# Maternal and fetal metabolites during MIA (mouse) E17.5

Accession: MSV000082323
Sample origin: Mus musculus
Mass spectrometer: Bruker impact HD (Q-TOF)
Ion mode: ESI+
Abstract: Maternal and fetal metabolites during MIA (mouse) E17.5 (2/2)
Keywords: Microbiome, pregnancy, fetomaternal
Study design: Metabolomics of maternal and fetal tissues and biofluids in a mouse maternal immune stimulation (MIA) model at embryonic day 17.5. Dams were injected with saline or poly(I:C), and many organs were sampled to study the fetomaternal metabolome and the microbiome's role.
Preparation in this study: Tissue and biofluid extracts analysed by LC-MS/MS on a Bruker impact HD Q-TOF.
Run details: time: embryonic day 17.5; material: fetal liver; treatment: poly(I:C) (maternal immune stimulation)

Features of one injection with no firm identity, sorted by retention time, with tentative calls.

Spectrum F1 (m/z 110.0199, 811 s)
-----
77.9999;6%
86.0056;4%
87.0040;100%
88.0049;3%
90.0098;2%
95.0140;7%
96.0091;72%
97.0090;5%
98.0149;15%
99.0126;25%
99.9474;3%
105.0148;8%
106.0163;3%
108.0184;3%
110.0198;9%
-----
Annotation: Likely magnesium adduct ion: MgC2H7O2Na+. Confidence 0.81.

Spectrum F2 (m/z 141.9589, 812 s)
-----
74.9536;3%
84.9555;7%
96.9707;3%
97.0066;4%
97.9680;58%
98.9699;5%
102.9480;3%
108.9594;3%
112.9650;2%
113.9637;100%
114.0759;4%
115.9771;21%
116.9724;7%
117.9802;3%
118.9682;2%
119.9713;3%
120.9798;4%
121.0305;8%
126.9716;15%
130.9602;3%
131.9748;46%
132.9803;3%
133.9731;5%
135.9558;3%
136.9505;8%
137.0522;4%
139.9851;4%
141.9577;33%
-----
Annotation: Reads as inorganic or metal-containing ion. Confidence 0.80.

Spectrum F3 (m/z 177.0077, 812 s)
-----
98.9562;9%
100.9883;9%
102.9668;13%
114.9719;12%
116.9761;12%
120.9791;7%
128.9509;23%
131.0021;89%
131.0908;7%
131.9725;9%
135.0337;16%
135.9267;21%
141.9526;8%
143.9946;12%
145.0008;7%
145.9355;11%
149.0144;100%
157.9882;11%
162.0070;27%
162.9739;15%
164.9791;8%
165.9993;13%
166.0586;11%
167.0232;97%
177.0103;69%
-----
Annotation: Reads as metal adduct ion. A better scan would help confirm this. Confidence 0.95.

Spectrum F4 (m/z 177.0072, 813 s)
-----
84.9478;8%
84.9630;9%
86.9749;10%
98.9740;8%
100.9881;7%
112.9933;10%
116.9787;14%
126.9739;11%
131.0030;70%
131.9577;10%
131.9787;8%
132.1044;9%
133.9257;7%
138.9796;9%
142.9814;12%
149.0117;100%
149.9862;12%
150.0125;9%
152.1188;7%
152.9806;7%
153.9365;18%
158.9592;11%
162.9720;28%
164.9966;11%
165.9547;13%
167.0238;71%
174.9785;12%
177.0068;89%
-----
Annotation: Reads as metal adduct ion. A better scan would help confirm this. Confidence 0.95.

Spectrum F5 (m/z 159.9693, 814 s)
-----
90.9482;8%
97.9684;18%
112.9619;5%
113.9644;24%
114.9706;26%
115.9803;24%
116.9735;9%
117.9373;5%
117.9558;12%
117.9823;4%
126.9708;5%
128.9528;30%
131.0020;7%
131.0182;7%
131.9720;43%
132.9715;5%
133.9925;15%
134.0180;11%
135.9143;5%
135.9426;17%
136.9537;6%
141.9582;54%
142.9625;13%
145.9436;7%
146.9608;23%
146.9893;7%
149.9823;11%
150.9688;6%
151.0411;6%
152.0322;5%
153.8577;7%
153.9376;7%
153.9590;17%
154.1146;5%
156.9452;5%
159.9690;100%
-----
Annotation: Reads as inorganic or metal-containing ion. Confidence 0.80.

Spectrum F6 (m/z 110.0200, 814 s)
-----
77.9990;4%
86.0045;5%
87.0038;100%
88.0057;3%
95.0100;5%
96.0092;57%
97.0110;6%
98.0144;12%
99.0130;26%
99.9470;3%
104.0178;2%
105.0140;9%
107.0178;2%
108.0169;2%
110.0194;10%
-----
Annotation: Likely magnesium adduct ion: MgC2H7O2Na+. A better scan would help confirm this. Confidence 0.80.

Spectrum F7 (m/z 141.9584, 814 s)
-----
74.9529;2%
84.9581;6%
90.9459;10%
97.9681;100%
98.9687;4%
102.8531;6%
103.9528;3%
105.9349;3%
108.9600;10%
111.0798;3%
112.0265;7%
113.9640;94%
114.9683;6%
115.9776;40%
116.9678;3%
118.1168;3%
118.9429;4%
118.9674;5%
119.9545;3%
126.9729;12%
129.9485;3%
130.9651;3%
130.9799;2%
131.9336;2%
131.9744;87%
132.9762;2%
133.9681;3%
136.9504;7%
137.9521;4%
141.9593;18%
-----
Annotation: Reads as inorganic or metal-containing ion. Confidence 0.80.

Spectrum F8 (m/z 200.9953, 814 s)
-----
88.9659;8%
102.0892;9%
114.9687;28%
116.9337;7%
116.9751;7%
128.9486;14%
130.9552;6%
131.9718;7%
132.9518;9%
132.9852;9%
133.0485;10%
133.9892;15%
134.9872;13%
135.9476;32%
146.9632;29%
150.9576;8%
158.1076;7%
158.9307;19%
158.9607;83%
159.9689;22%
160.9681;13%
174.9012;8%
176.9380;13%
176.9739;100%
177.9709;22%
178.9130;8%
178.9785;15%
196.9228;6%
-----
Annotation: Reads as inorganic or metal-containing ion. A better scan would help confirm this. Confidence 0.78.

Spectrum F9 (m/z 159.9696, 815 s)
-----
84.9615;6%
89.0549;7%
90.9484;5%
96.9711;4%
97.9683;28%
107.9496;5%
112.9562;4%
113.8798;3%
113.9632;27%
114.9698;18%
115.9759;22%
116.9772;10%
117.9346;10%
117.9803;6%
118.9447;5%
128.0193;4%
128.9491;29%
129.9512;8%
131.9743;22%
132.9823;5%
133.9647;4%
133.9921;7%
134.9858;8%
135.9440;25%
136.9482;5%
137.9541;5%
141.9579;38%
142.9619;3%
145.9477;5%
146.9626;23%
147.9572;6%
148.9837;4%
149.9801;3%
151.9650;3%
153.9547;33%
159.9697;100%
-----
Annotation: Reads as inorganic or metal-containing ion. Confidence 0.80.

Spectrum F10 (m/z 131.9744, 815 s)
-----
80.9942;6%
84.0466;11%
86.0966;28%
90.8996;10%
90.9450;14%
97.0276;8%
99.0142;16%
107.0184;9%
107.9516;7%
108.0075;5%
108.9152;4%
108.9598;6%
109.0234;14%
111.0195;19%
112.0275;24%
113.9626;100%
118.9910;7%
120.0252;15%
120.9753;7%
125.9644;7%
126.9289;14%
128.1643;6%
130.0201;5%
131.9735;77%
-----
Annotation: Likely iron adduct ion: FeC2H6NO2+. A better scan would help confirm this. Confidence 0.94.

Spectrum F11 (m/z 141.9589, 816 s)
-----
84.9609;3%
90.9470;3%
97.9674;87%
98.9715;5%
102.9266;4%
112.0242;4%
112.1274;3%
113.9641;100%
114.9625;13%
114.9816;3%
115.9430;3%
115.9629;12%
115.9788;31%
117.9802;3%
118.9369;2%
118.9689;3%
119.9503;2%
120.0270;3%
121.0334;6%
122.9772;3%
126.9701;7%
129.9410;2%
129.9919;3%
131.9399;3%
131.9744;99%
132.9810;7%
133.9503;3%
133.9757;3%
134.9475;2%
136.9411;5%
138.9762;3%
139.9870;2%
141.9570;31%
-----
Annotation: Reads as inorganic or metal-containing ion. Confidence 0.80.

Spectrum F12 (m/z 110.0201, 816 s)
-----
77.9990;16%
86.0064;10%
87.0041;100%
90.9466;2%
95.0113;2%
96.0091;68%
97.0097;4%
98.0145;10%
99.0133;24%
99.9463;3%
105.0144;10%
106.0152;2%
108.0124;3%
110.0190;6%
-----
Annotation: Likely magnesium adduct ion: MgC2H7O2Na+. A better scan would help confirm this. Confidence 0.80.

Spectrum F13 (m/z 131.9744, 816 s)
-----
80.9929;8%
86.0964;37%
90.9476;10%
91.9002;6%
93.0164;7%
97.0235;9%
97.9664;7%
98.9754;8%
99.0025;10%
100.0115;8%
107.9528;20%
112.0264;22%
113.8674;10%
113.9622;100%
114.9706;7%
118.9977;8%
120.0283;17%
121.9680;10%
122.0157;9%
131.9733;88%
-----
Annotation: Likely iron adduct ion: FeC2H6NO2+. A better scan would help confirm this. Confidence 0.94.

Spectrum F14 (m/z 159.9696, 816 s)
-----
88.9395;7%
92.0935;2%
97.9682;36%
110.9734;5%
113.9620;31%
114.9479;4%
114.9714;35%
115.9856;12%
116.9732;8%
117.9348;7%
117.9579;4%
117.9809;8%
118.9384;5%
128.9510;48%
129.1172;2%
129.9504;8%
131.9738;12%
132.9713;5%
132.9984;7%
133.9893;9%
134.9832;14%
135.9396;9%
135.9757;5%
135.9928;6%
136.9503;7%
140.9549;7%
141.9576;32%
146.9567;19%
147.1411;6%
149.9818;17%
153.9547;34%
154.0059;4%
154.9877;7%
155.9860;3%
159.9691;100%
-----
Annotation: Reads as inorganic or metal-containing ion. Confidence 0.80.

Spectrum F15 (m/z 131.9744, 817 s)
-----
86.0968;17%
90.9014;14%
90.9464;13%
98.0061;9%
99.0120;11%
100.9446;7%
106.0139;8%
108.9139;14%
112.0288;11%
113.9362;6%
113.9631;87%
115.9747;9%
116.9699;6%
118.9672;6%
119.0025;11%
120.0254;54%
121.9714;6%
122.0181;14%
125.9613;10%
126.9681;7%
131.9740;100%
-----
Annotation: Likely iron adduct ion: FeC2H6NO2+. A better scan would help confirm this. Confidence 0.94.
